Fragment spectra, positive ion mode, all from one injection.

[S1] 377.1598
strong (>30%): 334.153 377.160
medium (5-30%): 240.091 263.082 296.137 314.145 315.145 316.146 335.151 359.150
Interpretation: Losses from the precursor: H2O to 359.150, C2H2O to 335.151, HNCO to 334.153. Candidate ion formulas, none certain: C18H22FN4O4+, score 0.18. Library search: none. RT 3.8 min.

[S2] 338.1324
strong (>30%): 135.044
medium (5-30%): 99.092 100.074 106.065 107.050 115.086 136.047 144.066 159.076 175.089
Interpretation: Ion C15H20N3O6+, likely [M+H]+ of C15H19N3O6; structure open. RT 2.3 min.
Peak formulas, by exact mass: m/z 159.076 C6H11N2O3+; m/z 144.066 C6H10NO3+; m/z 135.044 C8H7O2+; m/z 115.086 C5H11N2O+; m/z 107.050 C7H7O+; m/z 106.065 C7H8N+; m/z 100.074 C5H10NO+; m/z 99.092 C5H11N2+

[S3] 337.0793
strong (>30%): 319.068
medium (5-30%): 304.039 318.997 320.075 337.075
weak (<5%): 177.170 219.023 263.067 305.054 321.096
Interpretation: Losses from the precursor: H2O to 319.068. Candidate ion formulas, none certain: C19H14FN2OS+, score 0.88. Top candidate: [M+H]+ of C19H13FN2OS. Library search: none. RT 5.7 min.

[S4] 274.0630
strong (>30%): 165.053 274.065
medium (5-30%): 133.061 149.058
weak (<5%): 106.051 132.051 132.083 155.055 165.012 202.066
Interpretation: No formula scored well. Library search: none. RT 3.0 min.

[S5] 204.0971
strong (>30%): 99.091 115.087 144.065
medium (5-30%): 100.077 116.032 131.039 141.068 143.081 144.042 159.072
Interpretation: Ion formula probably C7H14N3O4+. RT 0.3 min.
Peak formulas, by exact mass: m/z 144.065 C6H10NO3+; m/z 143.081 C6H11N2O2+; m/z 115.087 C5H11N2O+; m/z 99.091 C5H11N2+

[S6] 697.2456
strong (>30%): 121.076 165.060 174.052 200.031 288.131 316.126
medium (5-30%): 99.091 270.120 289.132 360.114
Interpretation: Small ions: 99.091 C5H11N2+. No formula scored well. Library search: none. RT 2.3 min.

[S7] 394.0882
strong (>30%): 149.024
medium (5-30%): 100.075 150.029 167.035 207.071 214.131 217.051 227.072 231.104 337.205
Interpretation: Candidate ion formulas, none certain: C17H20N3O4S2+, score 0.48. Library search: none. RT 2.3 min.

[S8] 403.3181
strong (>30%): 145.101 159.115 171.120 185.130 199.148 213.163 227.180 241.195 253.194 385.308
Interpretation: Composition C26H43O3+; not identified further. A better scan would help confirm this. RT 4.9 min.
Peak formulas, by exact mass: m/z 385.308 C26H41O2+; m/z 241.195 C18H25+; m/z 227.180 C17H23+; m/z 213.163 C16H21+; m/z 199.148 C15H19+; m/z 145.101 C11H13+
Chance of each structure for C26H46O5 [M+H-2H2O]+: CC(CCC(O)CCO)C1CCC2C3C(O)CC4CC(O)CCC4(C)C3CC(O)C12C: 0.08; CC(O)C(O)CCC(C)C1CCC2C3C(O)CC4CC(O)CCC4(C)C3CC(O)C12C: 0.04; other: 0.88

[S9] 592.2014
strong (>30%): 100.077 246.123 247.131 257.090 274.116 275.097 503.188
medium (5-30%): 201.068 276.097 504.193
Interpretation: Small ions: 100.077 C5H10NO+. No formula scored well. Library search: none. RT 3.6 min.

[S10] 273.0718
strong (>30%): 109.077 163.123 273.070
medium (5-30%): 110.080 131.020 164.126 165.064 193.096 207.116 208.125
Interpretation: Small ions: 109.077 C6H9N2+. Candidate ion formulas, none certain: C11H17N2O2S2+, score 0.14. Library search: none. RT 3.1 min.

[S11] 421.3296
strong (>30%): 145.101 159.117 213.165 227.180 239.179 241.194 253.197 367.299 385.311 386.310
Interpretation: Composition C26H45O4+; not identified further. This ion alone may not settle the call. RT 4.9 min.

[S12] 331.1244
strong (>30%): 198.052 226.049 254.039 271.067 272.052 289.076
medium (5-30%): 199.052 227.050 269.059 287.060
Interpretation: Losses from the precursor: C3H6 to 289.076, C3H9N to 272.052. No formula scored well. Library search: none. RT 5.9 min.

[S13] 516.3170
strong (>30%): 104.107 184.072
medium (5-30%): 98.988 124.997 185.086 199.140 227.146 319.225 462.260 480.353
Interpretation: Small ions: 104.107 C5H14NO+. No formula scored well. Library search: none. RT 6.1 min.

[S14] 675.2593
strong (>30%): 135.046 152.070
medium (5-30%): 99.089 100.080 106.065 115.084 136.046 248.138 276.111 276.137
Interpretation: Small ions: 106.065 C7H8N+. No formula scored well. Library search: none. RT 2.3 min.

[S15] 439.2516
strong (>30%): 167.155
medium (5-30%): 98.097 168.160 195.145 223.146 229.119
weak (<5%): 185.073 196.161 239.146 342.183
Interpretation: Small ions: 167.155 C10H19N2+, 98.097 C6H12N+. No formula scored well. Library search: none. RT 2.8 min.

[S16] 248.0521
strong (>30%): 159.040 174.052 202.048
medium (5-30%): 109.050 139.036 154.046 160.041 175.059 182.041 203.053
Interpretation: Ion C10H9F3NO3+, likely [M+H]+ of C10H8F3NO3; structure open. RT 3.6 min.
Peak formulas, by exact mass: m/z 202.048 C9H7F3NO+; m/z 174.052 C8H7F3N+; m/z 159.040 C8H6F3+

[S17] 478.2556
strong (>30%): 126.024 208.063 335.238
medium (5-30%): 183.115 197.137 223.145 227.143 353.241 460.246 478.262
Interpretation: Losses from the precursor: H2O to 460.246. No formula scored well. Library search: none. RT 4.2 min.

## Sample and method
Source given for the study: animalia
Instrument: maXis
Preparation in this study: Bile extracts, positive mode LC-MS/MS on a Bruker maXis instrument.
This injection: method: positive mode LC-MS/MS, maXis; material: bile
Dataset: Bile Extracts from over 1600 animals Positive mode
Tags: Bile Acids, Animals, Bile Salts
Repository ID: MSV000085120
